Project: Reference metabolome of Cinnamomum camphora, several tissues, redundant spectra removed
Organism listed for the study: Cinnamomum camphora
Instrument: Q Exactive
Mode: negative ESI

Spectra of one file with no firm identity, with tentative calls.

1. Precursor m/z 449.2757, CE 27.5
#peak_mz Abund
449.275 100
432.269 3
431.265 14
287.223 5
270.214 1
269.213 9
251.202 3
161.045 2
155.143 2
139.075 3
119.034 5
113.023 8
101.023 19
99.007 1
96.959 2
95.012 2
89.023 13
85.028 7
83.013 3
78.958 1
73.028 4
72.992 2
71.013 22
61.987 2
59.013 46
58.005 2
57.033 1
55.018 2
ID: Losses from the precursor: H2O to 431.265, C6H10O5 to 287.223, C6H12O6 to 269.213. Candidate ion formulas, none certain: C23H37N4O5-, score 0.10.

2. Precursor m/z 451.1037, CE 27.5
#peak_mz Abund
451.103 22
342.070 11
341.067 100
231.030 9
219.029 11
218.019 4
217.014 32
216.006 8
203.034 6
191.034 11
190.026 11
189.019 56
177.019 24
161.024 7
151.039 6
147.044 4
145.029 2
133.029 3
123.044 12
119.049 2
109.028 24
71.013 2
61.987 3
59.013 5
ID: Likely formula C24H20O9 ([M-H]-, ion C24H19O9-).
Fragment ions: 451.103: C24H19O9- precursor; 341.067: C18H13O7-; 231.030: C12H7O5-; 219.029: C11H7O5-; 203.034: C11H7O4-; 191.034: C10H7O4-; 177.019: C9H5O4-; 161.024: C9H5O3-
Candidates for C24H20O9 [M-H]-, with the chance of each: Cinchonain-Ib, O=C1CC(c2ccc(O)c(O)c2)c2c(cc(O)c3c2OC(c2ccc(O)c(O)c2)C(O)C3)O1: 30%; cinchonain Id, O=C1CC(c2ccc(O)c(O)c2)c2c(O)cc3c(c2O1)CC(O)C(c1ccc(O)c(O)c1)O3: 21%; O=C1CC(c2ccc(O)c(O)c2)c2c(cc3c(c2O)CC(O)C(c2ccc(O)c(O)c2)O3)O1: 5%; not listed: 44%

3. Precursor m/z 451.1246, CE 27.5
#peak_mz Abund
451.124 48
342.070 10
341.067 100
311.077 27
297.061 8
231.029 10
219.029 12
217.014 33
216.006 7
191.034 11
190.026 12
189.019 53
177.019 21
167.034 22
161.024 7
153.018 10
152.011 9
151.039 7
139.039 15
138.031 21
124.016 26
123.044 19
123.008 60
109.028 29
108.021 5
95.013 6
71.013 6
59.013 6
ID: Fragments with one fitting formula: 138.031 C5H4N3O2-, 108.021 C4H2N3O-.

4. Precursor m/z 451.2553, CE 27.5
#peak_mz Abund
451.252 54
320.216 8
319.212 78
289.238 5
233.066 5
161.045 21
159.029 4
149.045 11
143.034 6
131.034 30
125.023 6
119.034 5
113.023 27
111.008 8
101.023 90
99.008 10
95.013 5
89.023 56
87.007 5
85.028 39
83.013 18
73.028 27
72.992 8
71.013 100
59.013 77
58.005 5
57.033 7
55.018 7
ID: Candidate ion formulas, none certain: C22H35N4O6-, score 0.10.

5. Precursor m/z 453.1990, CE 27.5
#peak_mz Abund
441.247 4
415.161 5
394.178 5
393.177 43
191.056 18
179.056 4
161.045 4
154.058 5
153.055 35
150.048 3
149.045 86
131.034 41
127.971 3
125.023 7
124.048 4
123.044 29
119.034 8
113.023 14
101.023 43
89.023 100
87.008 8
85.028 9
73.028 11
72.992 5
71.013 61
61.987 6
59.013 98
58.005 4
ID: Losses from the precursor: C2H4O2 to 393.177. Candidate ion formulas, none certain: C20H29N4O8-, score 0.20.

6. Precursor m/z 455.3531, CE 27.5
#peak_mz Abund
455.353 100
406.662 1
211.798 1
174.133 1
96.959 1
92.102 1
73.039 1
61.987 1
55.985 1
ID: Best ion formula, uncertain: C30H47O3-.

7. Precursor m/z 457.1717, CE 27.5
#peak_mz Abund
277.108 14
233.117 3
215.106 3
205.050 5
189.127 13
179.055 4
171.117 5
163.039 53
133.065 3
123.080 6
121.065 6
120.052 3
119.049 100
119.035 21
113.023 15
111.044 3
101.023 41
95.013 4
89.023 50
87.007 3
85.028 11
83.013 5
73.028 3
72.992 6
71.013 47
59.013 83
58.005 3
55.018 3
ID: Losses from the precursor: C6H12O6 to 277.108. Fragments with one fitting formula: 119.035 C4H7O4-.

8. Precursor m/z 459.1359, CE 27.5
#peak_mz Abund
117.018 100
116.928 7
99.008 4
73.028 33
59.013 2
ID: Candidate ion formulas, none certain: C17H23N4O11-, score 0.15.

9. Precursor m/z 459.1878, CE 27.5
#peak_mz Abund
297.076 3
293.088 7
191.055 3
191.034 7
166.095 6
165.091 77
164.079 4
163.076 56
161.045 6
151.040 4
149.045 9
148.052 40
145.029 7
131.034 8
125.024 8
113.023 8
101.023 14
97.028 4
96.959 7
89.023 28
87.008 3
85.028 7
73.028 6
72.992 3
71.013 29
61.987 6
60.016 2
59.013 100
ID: Candidate ion formulas, none certain: C22H27N4O7-, score 0.34.

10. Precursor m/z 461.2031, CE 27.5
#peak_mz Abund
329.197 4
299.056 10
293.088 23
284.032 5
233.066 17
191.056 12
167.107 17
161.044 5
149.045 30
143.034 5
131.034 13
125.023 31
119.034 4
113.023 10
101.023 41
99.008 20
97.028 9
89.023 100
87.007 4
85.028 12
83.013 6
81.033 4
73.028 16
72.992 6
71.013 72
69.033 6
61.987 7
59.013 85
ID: Best ion formula, uncertain: C21H33O11-. The call may need more than this one scan.

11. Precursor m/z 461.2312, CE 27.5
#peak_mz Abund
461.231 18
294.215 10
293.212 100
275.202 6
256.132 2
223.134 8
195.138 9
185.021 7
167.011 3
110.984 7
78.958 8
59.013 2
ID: Likely formula C22H39O8P ([M-H]-, ion C22H38O8P-).
Fragment ions: 461.231: C22H38O8P- precursor; 293.212: C18H29O3-; 275.202: C18H27O2-; 223.134: C13H19O3-; 195.138: C12H19O2-; 185.021: C4H10O6P-
Candidates for C22H39O8P [M-H]-, with the chance of each: CCC=CCC1OC1CC=CCCCCCCCC(=O)OCC(O)COP(=O)(O)OC (in silico): 15%; CCCCCC(=O)C=CC=CCCCCCCCC(=O)OCC(O)COP(=O)(O)OC (in silico): 7%; not listed: 78%

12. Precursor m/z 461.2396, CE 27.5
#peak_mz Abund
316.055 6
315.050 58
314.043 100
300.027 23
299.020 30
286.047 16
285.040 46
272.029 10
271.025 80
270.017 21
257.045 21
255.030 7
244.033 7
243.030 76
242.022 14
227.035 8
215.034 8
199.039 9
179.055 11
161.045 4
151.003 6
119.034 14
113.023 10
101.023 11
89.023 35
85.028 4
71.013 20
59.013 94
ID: Best ion formula, uncertain: C22H37O10-. Some main peaks are unassigned, so the spectrum may be mixed.

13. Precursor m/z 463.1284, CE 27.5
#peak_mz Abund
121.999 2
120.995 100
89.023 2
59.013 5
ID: Candidate ion formulas, none certain: C20H23N4O7S-, score 0.29.

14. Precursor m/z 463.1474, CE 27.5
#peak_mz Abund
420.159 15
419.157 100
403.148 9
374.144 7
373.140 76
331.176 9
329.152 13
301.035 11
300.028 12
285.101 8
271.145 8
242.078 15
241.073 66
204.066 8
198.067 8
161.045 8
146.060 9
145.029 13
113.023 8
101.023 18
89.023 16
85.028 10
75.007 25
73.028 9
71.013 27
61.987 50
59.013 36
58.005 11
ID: Best ion formula, uncertain: C20H23N4O9-.
Fragment ions: 419.157: C19H23N4O7- loss of CO2; 373.140: C19H21N2O6- loss of CH2N2O3; 329.152: C18H21N2O4-; 301.035: C15H9O7-; 300.028: C15H8O7-•; 271.145: C16H19N2O2-; 204.066: C11H10NO3-; 198.067: C11H8N3O-; 161.045: C6H9O5-; 145.029: C9H5O2-

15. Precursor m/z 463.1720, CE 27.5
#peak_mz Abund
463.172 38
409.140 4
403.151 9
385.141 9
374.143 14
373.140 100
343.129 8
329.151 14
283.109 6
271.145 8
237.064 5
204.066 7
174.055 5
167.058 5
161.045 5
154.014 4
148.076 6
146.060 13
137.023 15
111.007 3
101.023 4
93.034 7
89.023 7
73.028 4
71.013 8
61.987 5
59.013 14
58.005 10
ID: Best ion formula, uncertain: C22H27N2O9-.
Fragment ions: 463.172: C22H27N2O9- precursor; 403.151: C20H23N2O7- loss of C2H4O2; 385.141: C20H21N2O6- loss of C2H6O3; 373.140: C19H21N2O6- loss of C3H6O3; 343.129: C18H19N2O5-; 329.151: C18H21N2O4-; 283.109: C16H15N2O3-; 271.145: C16H19N2O2-; 204.066: C11H10NO3-; 161.045: C6H9O5-; 148.076: C9H10NO-

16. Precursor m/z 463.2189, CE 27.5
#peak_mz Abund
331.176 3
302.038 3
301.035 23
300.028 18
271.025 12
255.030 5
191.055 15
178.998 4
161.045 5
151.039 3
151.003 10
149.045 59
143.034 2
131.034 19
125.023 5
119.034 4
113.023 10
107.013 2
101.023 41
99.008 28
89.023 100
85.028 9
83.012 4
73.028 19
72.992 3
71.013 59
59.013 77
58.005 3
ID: Candidate ion formulas, none certain: C22H31N4O7-, score 0.19.

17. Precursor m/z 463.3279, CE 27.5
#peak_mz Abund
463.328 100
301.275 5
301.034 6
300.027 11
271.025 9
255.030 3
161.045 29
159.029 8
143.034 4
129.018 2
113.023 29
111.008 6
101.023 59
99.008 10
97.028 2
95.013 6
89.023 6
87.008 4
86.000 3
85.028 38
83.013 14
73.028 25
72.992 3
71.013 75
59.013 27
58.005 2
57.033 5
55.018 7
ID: Candidate ion formulas, none certain: C25H43N4O4-, score 0.10.

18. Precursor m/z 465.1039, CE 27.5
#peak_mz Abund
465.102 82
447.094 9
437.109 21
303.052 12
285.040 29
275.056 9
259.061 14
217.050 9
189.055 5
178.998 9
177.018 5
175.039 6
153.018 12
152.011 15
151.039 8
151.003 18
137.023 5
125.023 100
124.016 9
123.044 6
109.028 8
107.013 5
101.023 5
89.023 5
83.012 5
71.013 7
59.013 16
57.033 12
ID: Losses from the precursor: CO to 437.109, C6H10O5 to 303.052, C6H12O6 to 285.040.

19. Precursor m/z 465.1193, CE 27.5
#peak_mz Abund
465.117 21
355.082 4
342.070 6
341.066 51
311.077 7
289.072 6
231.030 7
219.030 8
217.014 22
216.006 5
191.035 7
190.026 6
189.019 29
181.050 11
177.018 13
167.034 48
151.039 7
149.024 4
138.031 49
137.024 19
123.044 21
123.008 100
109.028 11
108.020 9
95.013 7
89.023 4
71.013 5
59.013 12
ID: Fragments with one fitting formula: 138.031 C5H4N3O2-, 108.020 C4H2N3O-.
